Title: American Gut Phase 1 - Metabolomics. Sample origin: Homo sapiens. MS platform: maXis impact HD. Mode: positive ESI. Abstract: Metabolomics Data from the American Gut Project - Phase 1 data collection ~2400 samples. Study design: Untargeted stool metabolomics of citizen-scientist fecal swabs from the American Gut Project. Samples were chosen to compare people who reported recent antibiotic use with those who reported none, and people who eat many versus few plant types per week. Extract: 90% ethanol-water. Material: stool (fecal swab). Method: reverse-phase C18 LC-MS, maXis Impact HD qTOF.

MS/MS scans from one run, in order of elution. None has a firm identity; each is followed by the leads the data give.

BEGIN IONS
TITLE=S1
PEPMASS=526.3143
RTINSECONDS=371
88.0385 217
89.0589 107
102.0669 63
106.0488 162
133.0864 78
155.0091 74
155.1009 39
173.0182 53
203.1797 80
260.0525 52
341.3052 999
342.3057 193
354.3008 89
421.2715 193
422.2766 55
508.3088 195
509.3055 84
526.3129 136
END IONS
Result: Likely the lipid LPS 18:0 (C24H48NO9P, [M+H]+). (p = 0.75)

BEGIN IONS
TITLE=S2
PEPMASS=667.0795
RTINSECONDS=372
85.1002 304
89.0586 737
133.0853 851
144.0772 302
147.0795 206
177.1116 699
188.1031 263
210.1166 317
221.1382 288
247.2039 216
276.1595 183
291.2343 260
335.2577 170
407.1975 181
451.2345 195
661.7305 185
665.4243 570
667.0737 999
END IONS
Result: By mass alone: 89.0586 C4H9O2+, 85.1002 C6H13+. Commonly read as 89.0586 (polyethylene glycol unit), though other structures fit.

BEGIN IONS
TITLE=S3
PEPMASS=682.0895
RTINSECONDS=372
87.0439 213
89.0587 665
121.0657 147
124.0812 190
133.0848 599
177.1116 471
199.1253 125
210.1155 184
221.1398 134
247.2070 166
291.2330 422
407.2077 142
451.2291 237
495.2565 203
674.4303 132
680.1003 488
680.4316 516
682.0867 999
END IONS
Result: By mass alone: 89.0587 C4H9O2+, 87.0439 C4H7O2+. Commonly read as 89.0587 (polyethylene glycol unit), though other structures fit.

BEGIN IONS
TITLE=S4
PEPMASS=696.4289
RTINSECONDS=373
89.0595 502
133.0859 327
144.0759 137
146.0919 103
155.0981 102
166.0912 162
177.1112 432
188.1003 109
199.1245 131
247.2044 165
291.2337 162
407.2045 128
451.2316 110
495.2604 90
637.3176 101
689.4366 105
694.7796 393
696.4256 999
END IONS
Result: By mass alone: 144.0759 C5H10N3O2+, 133.0859 C6H13O3+, 89.0595 C4H9O2+. Commonly read as 133.0859 (polyethylene glycol unit), 89.0595 (polyethylene glycol unit), though other structures fit.

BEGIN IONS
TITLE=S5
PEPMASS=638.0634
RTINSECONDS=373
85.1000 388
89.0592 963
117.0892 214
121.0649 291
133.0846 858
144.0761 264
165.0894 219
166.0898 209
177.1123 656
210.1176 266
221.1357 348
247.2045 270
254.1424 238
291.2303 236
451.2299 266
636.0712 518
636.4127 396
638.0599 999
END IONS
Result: By mass alone: 121.0649 C8H9O+, 89.0592 C4H9O2+, 85.1000 C6H13+. Commonly read as 89.0592 (polyethylene glycol unit), though other structures fit.

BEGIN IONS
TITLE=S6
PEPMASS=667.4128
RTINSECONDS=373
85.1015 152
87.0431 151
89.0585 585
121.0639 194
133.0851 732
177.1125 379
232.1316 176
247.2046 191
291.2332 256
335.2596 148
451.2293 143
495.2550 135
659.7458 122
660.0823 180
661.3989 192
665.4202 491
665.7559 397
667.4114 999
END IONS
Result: By mass alone: 89.0585 C4H9O2+, 87.0431 C4H7O2+, 85.1015 C6H13+. Commonly read as 89.0585 (polyethylene glycol unit), though other structures fit.

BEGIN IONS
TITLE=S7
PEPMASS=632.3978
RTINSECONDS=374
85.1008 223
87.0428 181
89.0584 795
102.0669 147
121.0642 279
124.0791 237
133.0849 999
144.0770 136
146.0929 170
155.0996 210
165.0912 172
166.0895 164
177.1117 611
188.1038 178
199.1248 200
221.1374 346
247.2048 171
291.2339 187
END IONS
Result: Tentative composition C32H58NO11+. This scan alone may not settle the call. (p = 0.70)

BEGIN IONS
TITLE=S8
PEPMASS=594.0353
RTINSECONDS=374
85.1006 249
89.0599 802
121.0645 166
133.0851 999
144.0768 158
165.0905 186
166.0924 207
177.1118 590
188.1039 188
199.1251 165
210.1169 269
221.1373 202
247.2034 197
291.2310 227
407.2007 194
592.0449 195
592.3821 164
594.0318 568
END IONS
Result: By mass alone: 89.0599 C4H9O2+, 85.1006 C6H13+. Commonly read as 89.0599 (polyethylene glycol unit), though other structures fit.
